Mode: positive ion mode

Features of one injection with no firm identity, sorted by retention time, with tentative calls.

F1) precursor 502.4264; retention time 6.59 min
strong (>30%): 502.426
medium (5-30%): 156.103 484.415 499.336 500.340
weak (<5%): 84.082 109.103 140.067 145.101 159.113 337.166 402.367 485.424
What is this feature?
Tentative composition C32H56NO3+.

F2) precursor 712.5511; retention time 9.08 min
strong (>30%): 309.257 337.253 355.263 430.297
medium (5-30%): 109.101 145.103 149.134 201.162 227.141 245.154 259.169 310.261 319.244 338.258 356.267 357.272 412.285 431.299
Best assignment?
Ion C44H74NO6+, likely [M+H]+ of C44H73NO6; structure open.

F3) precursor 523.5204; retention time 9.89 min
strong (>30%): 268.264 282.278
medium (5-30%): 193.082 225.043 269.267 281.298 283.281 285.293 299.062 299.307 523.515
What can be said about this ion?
Ranked ion formulas (unconfirmed): C33H67N2O2+, score 0.44.
